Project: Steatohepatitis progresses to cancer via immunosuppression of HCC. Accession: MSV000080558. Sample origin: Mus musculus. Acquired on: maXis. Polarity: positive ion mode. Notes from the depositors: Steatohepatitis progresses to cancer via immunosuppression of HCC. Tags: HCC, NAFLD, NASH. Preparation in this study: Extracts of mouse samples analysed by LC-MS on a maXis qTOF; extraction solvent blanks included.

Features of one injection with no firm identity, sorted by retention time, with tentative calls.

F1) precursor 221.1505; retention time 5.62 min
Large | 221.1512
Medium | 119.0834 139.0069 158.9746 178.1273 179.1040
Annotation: Tentative composition C12H22NaO2+.

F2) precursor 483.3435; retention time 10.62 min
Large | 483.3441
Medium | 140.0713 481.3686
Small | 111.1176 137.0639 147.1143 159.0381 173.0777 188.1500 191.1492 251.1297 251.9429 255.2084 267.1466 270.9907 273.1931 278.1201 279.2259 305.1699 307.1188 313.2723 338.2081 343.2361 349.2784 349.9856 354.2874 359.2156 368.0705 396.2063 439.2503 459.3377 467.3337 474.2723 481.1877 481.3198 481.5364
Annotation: Low-mass fragments fit 140.0713 C7H10NO2+, 111.1176 C8H15+.

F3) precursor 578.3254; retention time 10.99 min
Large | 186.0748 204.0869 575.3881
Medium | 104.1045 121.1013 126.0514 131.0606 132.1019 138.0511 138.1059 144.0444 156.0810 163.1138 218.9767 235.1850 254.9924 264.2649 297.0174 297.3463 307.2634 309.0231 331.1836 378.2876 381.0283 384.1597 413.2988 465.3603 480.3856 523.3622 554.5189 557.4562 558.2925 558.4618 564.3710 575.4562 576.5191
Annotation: Low-mass fragments fit 156.0810 C11H10N+, 132.1019 C6H14NO2+, 131.0606 C8H7N2+, 121.1013 C9H13+.

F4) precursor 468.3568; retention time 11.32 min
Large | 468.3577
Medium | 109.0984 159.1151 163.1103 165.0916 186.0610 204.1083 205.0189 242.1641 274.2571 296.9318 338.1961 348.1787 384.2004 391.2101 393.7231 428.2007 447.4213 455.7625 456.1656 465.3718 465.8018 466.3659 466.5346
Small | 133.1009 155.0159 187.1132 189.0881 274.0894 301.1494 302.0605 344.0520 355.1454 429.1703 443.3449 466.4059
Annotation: Low-mass fragments fit 165.0916 C10H13O2+, 133.1009 C10H13+.

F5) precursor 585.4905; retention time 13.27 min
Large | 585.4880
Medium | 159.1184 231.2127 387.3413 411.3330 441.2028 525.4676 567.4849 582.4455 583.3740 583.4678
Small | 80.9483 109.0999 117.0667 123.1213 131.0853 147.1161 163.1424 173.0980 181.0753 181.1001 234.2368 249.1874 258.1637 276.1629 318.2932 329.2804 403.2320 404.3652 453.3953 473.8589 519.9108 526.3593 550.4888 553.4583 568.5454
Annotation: Tentative composition C38H65O4+. A better scan would help confirm this.

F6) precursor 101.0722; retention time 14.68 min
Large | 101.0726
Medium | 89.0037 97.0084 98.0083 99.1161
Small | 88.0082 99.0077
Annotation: Unassigned.

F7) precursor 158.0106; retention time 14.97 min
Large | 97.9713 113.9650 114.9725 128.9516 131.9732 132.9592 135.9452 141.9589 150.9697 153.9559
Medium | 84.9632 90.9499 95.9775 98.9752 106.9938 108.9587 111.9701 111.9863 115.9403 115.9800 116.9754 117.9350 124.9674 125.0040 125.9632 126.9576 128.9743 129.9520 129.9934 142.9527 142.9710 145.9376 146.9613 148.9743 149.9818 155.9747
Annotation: Reads as inorganic or metal-containing ion. Estimated probability 0.65.

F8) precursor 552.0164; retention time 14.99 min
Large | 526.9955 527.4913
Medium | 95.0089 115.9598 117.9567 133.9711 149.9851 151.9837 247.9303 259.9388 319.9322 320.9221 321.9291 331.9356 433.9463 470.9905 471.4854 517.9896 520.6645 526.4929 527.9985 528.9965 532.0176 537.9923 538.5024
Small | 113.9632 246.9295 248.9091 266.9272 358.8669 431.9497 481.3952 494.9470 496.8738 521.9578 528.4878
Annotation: Reads as inorganic or metal-containing ion. Estimated probability 0.65.

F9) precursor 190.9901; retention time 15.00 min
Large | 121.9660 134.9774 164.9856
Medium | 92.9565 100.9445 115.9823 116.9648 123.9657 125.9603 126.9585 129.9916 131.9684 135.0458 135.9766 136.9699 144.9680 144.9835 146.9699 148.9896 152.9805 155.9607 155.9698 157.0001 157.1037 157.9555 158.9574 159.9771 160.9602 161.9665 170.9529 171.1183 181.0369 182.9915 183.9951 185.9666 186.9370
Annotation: Reads as inorganic or metal-containing ion. Estimated probability 0.65.

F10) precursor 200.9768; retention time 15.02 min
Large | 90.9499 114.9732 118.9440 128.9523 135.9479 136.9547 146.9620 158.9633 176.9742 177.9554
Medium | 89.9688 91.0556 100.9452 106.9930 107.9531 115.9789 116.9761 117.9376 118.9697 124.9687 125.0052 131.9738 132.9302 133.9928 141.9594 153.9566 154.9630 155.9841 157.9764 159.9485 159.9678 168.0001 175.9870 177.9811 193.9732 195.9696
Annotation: Reads as inorganic or metal-containing ion. Estimated probability 0.80.
